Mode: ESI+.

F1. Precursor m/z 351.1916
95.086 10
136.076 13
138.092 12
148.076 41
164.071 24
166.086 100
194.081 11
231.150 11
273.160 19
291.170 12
Best ion formula, uncertain: C18H27N2O5+. It comes off at 3.5 min.
Peaks: m/z 95.086 C7H11+; m/z 136.076 C8H10NO+; m/z 138.092 C8H12NO+; m/z 148.076 C9H10NO+; m/z 164.071 C9H10NO2+ (loss of C9H17NO3); m/z 166.086 C9H12NO2+ (loss of C9H15NO3); m/z 194.081 C10H12NO3+ (loss of C8H15NO2); m/z 231.150 C14H19N2O+ (loss of C4H8O4); m/z 273.160 C16H21N2O2+ (loss of C2H6O3); m/z 291.170 C16H23N2O3+ (loss of C2H4O2)

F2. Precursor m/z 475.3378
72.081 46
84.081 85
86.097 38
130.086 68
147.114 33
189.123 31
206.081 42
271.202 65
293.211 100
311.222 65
Best ion formula, uncertain: C24H47N2O7+. It comes off at 3.6 min.
Peaks: m/z 72.081 C4H10N+; m/z 84.081 C5H10N+; m/z 86.097 C5H12N+; m/z 130.086 C6H12NO2+; m/z 147.114 C6H15N2O2+; m/z 189.123 C8H17N2O3+; m/z 206.081 C11H12NO3+; m/z 271.202 C14H27N2O3+; m/z 311.222 C18H31O4+ (loss of C6H16N2O3)

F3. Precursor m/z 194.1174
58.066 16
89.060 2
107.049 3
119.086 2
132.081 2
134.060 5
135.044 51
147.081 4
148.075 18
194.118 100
[M]+ of C11H16NO2; best candidate, uncertain: (4-carboxyphenyl)methyl-trimethylazanium, C[N+](C)(C)Cc1ccc(C(=O)O)cc1. It comes off at 3.5 min.
Peaks: m/z 58.066 C3H8N+ (loss of C8H8O2); m/z 107.049 C7H7O+ (loss of C4H9NO); m/z 119.086 C9H11+ (loss of C2H5NO2); m/z 132.081 C9H10N+ (loss of C2H6O2); m/z 134.060 C8H8NO+ (loss of C3H8O); m/z 135.044 C8H7O2+ (loss of C3H9N); m/z 147.081 C10H11O+ (loss of CH5NO); m/z 148.075 C9H10NO+ (loss of C2H6O); m/z 194.118 C11H16NO2+ (precursor)
Ranked candidates for C11H16NO2 [M]+: 0.53 (4-carboxyphenyl)methyl-trimethylazanium, C[N+](C)(C)Cc1ccc(C(=O)O)cc1; 0.06 (3-carboxyphenyl)methyl-trimethylazanium, C[N+](C)(C)Cc1cccc(C(=O)O)c1; 0.41 not listed

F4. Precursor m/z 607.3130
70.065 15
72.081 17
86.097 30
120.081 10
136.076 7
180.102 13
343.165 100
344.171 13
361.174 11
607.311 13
Best ion formula, uncertain: C28H43N6O9+. A better scan would help confirm this. It comes off at 3.4 min.
Peaks: m/z 70.065 C4H8N+; m/z 72.081 C4H10N+; m/z 86.097 C5H12N+; m/z 120.081 C8H10N+; m/z 136.076 C8H10NO+; m/z 180.102 C10H14NO2+; m/z 343.165 C19H23N2O4+; m/z 607.311 C28H43N6O9+ (precursor)

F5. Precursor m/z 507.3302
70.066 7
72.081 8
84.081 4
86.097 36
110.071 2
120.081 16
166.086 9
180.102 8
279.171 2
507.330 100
Fragments with one fitting formula: 120.081 C8H10N+, 86.097 C5H12N+, 84.081 C5H10N+, 72.081 C4H10N+, 70.066 C4H8N+. It comes off at 3.5 min.

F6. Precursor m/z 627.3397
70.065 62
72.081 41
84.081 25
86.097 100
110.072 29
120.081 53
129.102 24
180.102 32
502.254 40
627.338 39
Fragments with one fitting formula: 120.081 C8H10N+, 86.097 C5H12N+, 84.081 C5H10N+, 72.081 C4H10N+, 70.065 C4H8N+. It comes off at 3.4 min.

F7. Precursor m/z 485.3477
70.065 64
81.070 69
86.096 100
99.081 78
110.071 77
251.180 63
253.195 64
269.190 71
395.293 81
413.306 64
Fragments with one fitting formula: 86.096 C5H12N+, 81.070 C6H9+, 70.065 C4H8N+. It comes off at 3.4 min.

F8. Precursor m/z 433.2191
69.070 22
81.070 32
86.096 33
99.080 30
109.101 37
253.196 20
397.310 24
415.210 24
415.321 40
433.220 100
Neutral losses: H2O to 415.210. Fragments with one fitting formula: 109.101 C8H13+, 86.096 C5H12N+, 81.070 C6H9+, 69.070 C5H9+. It comes off at 3.4 min.

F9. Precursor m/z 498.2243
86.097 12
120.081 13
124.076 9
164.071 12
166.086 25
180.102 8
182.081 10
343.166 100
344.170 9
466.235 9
Fragments with one fitting formula: 120.081 C8H10N+, 86.097 C5H12N+. It comes off at 3.5 min.

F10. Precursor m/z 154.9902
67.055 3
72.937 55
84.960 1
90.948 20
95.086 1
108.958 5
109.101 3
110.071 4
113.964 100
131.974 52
Likely inorganic or metal-containing ion. It comes off at 3.4 min.

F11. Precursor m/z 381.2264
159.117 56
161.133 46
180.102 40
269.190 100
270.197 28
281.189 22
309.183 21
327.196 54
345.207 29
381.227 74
Neutral losses: 2 H2O to 345.207, 3 H2O to 327.196. Fragments with one fitting formula: 161.133 C12H17+, 159.117 C12H15+. Tentative formulas, best first: C22H29N4O2+ (score 0.28, explains 100%). It comes off at 3.4 min.

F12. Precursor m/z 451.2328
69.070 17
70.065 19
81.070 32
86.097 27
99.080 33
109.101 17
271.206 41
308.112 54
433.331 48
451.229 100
Fragments with one fitting formula: 109.101 C8H13+, 86.097 C5H12N+, 81.070 C6H9+, 70.065 C4H8N+, 69.070 C5H9+. It comes off at 3.5 min.

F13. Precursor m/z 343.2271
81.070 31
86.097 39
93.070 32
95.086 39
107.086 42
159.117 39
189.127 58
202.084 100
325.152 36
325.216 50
Neutral losses: H2O to 325.216. Fragments with one fitting formula: 159.117 C12H15+, 107.086 C8H11+, 95.086 C7H11+, 93.070 C7H9+, 86.097 C5H12N+, 81.070 C6H9+. It comes off at 3.4 min.

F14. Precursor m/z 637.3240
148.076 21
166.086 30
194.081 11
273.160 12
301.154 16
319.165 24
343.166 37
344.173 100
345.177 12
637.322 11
Ion C34H45N4O8+, likely [2M+H]+ of C17H22N2O4; structure open. This ion alone may not settle the call. It comes off at 3.5 min.
Peaks: m/z 148.076 C9H10NO+; m/z 166.086 C9H12NO2+; m/z 194.081 C10H12NO3+; m/z 273.160 C16H21N2O2+; m/z 301.154 C17H21N2O3+; m/z 319.165 C17H23N2O4+; m/z 343.166 C19H23N2O4+; m/z 344.173 C19H24N2O4+•; m/z 637.322 C34H45N4O8+ (precursor)

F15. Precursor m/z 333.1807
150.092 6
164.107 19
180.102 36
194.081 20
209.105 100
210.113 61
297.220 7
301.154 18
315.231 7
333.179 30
Best ion formula, uncertain: C18H25N2O4+. It comes off at 3.4 min.
Peaks: m/z 150.092 C9H12NO+ (loss of C9H13NO3); m/z 164.107 C10H14NO+ (loss of C8H11NO3); m/z 180.102 C10H14NO2+ (loss of C8H11NO2); m/z 194.081 C10H12NO3+ (loss of C8H13NO); m/z 209.105 C11H15NO3+•; m/z 210.113 C11H16NO3+ (loss of C7H9NO); m/z 301.154 C17H21N2O3+ (loss of CH4O); m/z 333.179 C18H25N2O4+ (precursor)

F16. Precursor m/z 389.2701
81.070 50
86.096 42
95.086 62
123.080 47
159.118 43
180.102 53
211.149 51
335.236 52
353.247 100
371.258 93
Neutral losses: H2O to 371.258. Fragments with one fitting formula: 159.118 C12H15+, 95.086 C7H11+, 86.096 C5H12N+, 81.070 C6H9+. It comes off at 3.4 min.

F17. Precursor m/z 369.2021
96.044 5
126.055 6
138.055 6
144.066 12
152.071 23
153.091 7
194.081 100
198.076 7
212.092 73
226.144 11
Best ion formula, uncertain: C21H30NaO4+. This ion alone may not settle the call. Much of the strong signal is not assigned to this ion. It comes off at 3.5 min.

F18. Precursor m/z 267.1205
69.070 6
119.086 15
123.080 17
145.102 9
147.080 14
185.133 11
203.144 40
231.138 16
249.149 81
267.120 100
Composition C12H20NaO5+; not identified further. This ion alone may not settle the call. It comes off at 3.4 min.

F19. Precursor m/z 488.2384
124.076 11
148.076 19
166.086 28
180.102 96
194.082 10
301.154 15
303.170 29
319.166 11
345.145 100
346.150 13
Tentative formulas, best first: C25H34N3O7+ (score 0.44, explains 92%). It comes off at 3.6 min.

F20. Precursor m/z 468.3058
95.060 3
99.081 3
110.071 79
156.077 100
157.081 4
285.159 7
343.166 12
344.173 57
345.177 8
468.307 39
Ion C24H42N3O6+, likely [M+H]+ of C24H41N3O6; structure open. Class: Carboxylic acids and derivatives. A better scan would help confirm this. It comes off at 3.6 min.
Peaks: m/z 110.071 C5H8N3+; m/z 156.077 C6H10N3O2+; m/z 468.307 C24H42N3O6+ (precursor)

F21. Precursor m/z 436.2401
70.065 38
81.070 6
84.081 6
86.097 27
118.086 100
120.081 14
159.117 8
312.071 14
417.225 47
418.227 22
Fragments with one fitting formula: 159.117 C12H15+, 120.081 C8H10N+, 118.086 C5H12NO2+, 86.097 C5H12N+, 84.081 C5H10N+, 81.070 C6H9+, 70.065 C4H8N+. It comes off at 3.5 min.

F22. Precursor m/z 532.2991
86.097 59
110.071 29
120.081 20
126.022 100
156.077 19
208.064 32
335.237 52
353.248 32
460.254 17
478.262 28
Fragments with one fitting formula: 120.081 C8H10N+, 86.097 C5H12N+. It comes off at 3.4 min.

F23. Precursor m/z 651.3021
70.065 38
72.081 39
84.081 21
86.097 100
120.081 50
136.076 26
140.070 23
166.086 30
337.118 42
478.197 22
Ion C34H43N4O9+, likely [M+H]+ of C34H42N4O9; structure open. It comes off at 3.4 min.
Peaks: m/z 70.065 C4H8N+; m/z 72.081 C4H10N+; m/z 84.081 C5H10N+; m/z 86.097 C5H12N+; m/z 120.081 C8H10N+; m/z 136.076 C8H10NO+; m/z 140.070 C7H10NO2+; m/z 166.086 C9H12NO2+; m/z 337.118 C19H17N2O4+; m/z 478.197 C26H28N3O6+ (loss of C8H15NO3)

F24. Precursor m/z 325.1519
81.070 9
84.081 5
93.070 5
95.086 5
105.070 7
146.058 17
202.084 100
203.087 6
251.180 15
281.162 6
Best ion formula, uncertain: C17H22N2NaO3+. A better scan would help confirm this. It comes off at 3.5 min.
Peaks: m/z 81.070 C6H9+; m/z 84.081 C5H10N+; m/z 93.070 C7H9+; m/z 95.086 C7H11+; m/z 105.070 C8H9+; m/z 146.058 C7H9NNaO+ (loss of C10H13NO2); m/z 202.084 C10H13NNaO2+ (loss of C7H9NO); m/z 281.162 C16H22N2NaO+ (loss of CO2)

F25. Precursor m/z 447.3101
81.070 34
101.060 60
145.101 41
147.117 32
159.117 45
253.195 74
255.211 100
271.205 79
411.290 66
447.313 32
Neutral losses: 2 H2O to 411.290. Fragments with one fitting formula: 159.117 C12H15+, 147.117 C11H15+, 145.101 C11H13+, 81.070 C6H9+. It comes off at 3.5 min.

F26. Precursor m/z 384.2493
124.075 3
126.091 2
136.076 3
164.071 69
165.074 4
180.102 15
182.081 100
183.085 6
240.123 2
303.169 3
Best ion formula, uncertain: C19H34N3O5+. A better scan would help confirm this. It comes off at 3.4 min.
Peaks: m/z 164.071 C9H10NO2+; m/z 180.102 C10H14NO2+; m/z 182.081 C9H12NO3+

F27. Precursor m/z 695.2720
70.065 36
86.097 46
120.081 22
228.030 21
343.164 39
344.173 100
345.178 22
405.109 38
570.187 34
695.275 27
Fragments with one fitting formula: 120.081 C8H10N+, 86.097 C5H12N+, 70.065 C4H8N+. It comes off at 3.4 min.

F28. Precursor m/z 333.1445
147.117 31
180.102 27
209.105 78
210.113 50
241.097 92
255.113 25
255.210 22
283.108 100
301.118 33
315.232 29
Ion C17H21N2O5+, likely [M+H]+ of C17H20N2O5; structure open. It comes off at 3.5 min.
Peaks: m/z 147.117 C11H15+ (loss of C6H6N2O5); m/z 180.102 C10H14NO2+ (loss of C7H7NO3); m/z 209.105 C11H15NO3+•; m/z 210.113 C11H16NO3+ (loss of C6H5NO2); m/z 241.097 C14H13N2O2+ (loss of C3H8O3); m/z 255.113 C15H15N2O2+ (loss of C2H6O3); m/z 283.108 C16H15N2O3+ (loss of CH6O2); m/z 301.118 C16H17N2O4+ (loss of CH4O)

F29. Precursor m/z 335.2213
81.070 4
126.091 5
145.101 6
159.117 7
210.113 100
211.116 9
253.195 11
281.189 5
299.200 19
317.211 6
Ion C20H31O4+, likely [M+H]+ of C20H30O4; structure open. Much of the strong signal is not assigned to this ion. It comes off at 3.4 min.

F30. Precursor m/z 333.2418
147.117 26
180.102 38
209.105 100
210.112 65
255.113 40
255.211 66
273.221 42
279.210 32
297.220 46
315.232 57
Ion C21H33O3+, likely [M+H]+ of C21H32O3; structure open. It comes off at 3.5 min.
Peaks: m/z 147.117 C11H15+ (loss of C10H18O3); m/z 255.211 C19H27+ (loss of C2H6O3); m/z 273.221 C19H29O+ (loss of C2H4O2); m/z 279.210 C21H27+ (loss of 3 H2O); m/z 297.220 C21H29O+ (loss of 2 H2O); m/z 315.232 C21H31O2+ (loss of H2O)
Ranked candidates for C21H32O3 [M+H]+: 0.18 Alfaxalone, CC(=O)C1CCC2C3CCC4CC(O)CCC4(C)C3C(=O)CC12C; 0.10 CC(=O)C1CCC2C3CCC4CC(O)CCC4(C)C3C3OC3C12C; 0.07 CC(=O)C1CCC2C3CC=C4CC(O)CCC4(C)C3CCC12CO; 0.04 17alpha-hydroxypregnenolone, CC(=O)C1(O)CCC2C3CC=C4CC(O)CCC4(C)C3CCC21C; 0.04 5beta-dihydrodeoxycorticosterone, CC12CCC(=O)CC1CCC1C2CCC2(C)C(C(=O)CO)CCC12; 0.57 not listed
